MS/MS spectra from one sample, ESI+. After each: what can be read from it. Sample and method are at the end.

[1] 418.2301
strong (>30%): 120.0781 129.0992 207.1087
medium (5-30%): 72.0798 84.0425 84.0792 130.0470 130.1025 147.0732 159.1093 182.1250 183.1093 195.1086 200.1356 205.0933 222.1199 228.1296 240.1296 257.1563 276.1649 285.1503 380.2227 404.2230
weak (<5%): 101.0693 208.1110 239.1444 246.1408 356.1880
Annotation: By mass alone: 84.0792 C5H10N+, 72.0798 C4H10N+. Observed at 158 s.

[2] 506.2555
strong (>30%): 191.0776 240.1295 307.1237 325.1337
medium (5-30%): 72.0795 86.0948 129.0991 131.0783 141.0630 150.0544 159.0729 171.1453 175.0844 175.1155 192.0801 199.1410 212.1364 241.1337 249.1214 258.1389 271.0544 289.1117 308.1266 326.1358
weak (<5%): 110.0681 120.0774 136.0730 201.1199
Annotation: By mass alone: 86.0948 C5H12N+, 72.0795 C4H10N+. Observed at 163 s.

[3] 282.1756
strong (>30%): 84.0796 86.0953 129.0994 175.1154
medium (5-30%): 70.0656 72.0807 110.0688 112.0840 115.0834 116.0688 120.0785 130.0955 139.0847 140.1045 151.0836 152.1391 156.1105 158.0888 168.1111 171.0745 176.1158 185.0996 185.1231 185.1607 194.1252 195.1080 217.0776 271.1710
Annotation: By mass alone: 116.0688 C5H10NO2+, 86.0953 C5H12N+, 84.0796 C5H10N+, 72.0807 C4H10N+, 70.0656 C4H8N+. Observed at 155 s.

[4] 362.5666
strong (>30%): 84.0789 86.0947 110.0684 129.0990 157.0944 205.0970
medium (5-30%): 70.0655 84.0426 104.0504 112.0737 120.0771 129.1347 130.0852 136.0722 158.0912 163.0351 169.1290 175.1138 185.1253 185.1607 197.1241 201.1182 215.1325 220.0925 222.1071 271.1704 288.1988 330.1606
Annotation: By mass alone: 86.0947 C5H12N+, 84.0789 C5H10N+, 70.0655 C4H8N+. Observed at 160 s.

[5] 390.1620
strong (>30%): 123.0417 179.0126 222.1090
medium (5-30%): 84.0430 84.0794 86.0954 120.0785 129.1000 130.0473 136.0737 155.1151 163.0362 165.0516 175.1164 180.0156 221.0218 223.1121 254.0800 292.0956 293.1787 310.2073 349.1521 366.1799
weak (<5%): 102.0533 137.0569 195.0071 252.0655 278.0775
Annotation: Precursor loses SO3 to 310.2073. By mass alone: 86.0954 C5H12N+, 84.0794 C5H10N+. Observed at 155 s.

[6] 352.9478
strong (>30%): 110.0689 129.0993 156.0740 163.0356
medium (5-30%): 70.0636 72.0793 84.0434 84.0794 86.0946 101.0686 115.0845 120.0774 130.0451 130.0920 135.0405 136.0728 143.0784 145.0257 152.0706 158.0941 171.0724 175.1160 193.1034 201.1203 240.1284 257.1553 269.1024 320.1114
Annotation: By mass alone: 115.0845 C5H11N2O+, 101.0686 C4H9N2O+, 86.0946 C5H12N+, 84.0794 C5H10N+, 72.0793 C4H10N+, 70.0636 C4H8N+. Observed at 157 s.

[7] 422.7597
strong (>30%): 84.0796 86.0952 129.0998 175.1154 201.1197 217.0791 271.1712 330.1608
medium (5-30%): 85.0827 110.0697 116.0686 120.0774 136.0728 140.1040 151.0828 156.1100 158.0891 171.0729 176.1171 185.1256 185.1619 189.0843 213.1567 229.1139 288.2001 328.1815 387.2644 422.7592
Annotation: By mass alone: 116.0686 C5H10NO2+, 86.0952 C5H12N+, 84.0796 C5H10N+. Observed at 154 s.

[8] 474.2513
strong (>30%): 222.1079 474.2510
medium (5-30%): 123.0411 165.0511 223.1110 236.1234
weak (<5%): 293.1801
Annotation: Likely Di-dihydrocaffeoyl spermidine, O=C(CCc1ccc(O)c(O)c1)NCCCCNCCCNC(=O)CCc1ccc(O)c(O)c1 (C25H35N3O6, [M+H]+). Likely class: Phenols. (p = 0.80). Observed at 159 s.
Structure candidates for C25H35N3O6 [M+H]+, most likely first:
- Di-dihydrocaffeoyl spermidine, O=C(CCc1ccc(O)c(O)c1)NCCCCNCCCNC(=O)CCc1ccc(O)c(O)c1: 0.80
- NCCCCN(CCCNC(=O)CCc1ccc(O)c(O)c1)C(=O)CCc1ccc(O)c(O)c1: 0.06
- NCCCNCCCCN(C(=O)CCc1ccc(O)c(O)c1)C(=O)CCc1ccc(O)c(O)c1: 0.03
- NCCCN(CCCCNC(=O)CCc1ccc(O)c(O)c1)C(=O)CCc1ccc(O)c(O)c1: 0.03
- none of these: 0.08
Peak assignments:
- 222.1079 C7H16N3O5+
- 236.1234 C8H18N3O5+
- 474.2510 C25H36N3O6+ precursor

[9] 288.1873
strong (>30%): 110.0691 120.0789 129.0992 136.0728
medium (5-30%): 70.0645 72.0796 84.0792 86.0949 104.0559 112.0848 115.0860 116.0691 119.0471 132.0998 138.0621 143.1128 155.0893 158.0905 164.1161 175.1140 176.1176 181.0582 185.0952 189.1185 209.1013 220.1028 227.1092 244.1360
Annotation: By mass alone: 116.0691 C5H10NO2+, 115.0860 C5H11N2O+, 86.0949 C5H12N+, 84.0792 C5H10N+, 72.0796 C4H10N+, 70.0645 C4H8N+. Observed at 153 s.

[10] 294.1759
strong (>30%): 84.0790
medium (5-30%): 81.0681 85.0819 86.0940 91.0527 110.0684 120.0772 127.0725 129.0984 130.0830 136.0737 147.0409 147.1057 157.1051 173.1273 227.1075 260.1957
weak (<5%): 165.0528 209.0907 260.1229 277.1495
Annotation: By mass alone: 86.0940 C5H12N+, 84.0790 C5H10N+. Observed at 163 s.

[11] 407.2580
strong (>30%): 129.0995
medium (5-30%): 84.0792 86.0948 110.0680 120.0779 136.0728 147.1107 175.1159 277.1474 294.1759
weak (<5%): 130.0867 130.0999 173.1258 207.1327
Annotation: Tentative composition C21H35N4O4+. A better scan would help confirm this. (p = 0.70). Observed at 163 s.
Peak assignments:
- 84.0792 C5H10N+
- 86.0948 C5H12N+
- 130.0867 C6H12NO2+
- 147.1107 C6H15N2O2+
- 173.1258 C8H17N2O2+
- 175.1159 C6H15N4O2+
- 207.1327 C8H19N2O4+
- 294.1759 C15H24N3O3+

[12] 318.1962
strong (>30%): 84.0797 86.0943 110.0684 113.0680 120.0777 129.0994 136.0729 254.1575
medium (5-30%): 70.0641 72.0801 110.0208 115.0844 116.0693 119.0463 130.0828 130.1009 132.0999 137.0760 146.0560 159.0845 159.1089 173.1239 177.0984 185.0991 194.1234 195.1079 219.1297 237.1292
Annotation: By mass alone: 116.0693 C5H10NO2+, 115.0844 C5H11N2O+, 86.0943 C5H12N+, 84.0797 C5H10N+, 72.0801 C4H10N+, 70.0641 C4H8N+. Observed at 159 s.

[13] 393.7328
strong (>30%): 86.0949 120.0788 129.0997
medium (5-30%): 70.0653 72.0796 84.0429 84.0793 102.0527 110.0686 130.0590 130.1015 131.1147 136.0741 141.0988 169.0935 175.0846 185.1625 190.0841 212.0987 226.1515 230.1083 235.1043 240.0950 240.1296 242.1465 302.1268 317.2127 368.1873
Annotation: By mass alone: 102.0527 C4H8NO2+, 86.0949 C5H12N+, 84.0793 C5H10N+, 72.0796 C4H10N+, 70.0653 C4H8N+. Observed at 158 s.

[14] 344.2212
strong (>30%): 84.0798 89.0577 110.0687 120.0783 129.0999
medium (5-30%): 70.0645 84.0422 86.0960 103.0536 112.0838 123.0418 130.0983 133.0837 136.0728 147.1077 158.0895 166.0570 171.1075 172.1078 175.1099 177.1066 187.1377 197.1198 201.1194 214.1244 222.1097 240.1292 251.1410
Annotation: By mass alone: 103.0536 C8H7+, 89.0577 C4H9O2+, 86.0960 C5H12N+, 84.0798 C5H10N+, 70.0645 C4H8N+. Observed at 156 s.

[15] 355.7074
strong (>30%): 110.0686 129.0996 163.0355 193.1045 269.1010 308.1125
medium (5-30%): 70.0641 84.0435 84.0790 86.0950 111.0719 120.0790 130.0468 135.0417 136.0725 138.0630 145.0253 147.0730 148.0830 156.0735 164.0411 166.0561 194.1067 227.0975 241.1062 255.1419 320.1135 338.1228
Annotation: By mass alone: 86.0950 C5H12N+, 84.0790 C5H10N+, 70.0641 C4H8N+. Observed at 157 s.

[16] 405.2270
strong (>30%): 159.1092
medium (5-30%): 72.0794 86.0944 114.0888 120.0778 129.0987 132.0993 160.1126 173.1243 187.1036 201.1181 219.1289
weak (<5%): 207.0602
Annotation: By mass alone: 86.0944 C5H12N+, 72.0794 C4H10N+. Observed at 160 s.

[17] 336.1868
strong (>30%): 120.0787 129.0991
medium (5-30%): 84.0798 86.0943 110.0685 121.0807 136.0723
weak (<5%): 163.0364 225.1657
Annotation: [M+H]+ of C17H25N3O4; a weak lead is Phe-Ile-Gly, CCC(C)C(NC(=O)C(N)Cc1ccccc1)C(=O)NCC(=O)O or something close to it. (p = 0.52). Observed at 155 s.
Structure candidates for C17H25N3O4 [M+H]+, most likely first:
- Phe-Leu-Gly, CC(C)CC(NC(=O)C(N)Cc1ccccc1)C(=O)NCC(=O)O: 0.11
- Phe-Ile-Gly, CCC(C)C(NC(=O)C(N)Cc1ccccc1)C(=O)NCC(=O)O: 0.10
- none of these: 0.79
Peak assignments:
- 84.0798 C5H10N+
- 86.0943 C5H12N+

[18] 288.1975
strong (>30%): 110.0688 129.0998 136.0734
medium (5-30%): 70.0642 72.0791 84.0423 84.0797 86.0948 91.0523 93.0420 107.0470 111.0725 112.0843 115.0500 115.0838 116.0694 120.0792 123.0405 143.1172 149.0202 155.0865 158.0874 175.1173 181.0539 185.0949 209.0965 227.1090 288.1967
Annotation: By mass alone: 116.0694 C5H10NO2+, 86.0948 C5H12N+, 84.0797 C5H10N+, 72.0791 C4H10N+, 70.0642 C4H8N+. Observed at 155 s.

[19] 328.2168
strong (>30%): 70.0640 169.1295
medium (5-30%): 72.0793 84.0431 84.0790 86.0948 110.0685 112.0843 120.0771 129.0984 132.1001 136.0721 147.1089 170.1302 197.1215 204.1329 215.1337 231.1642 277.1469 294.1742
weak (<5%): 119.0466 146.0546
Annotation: Likely formula C16H29N3O4 ([M+H]+, ion C16H30N3O4+). Observed at 161 s.

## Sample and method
Organism or sample type: Solanum tuberosum
Instrument: maXis
Preparation in this study: C18 reversed-phase UHPLC on a Bruker maXis Impact, positive polarity, LC-MS and LC-MS/MS.
Method: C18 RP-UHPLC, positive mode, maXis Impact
Project: Food potato 2018
Tags: Food, potato
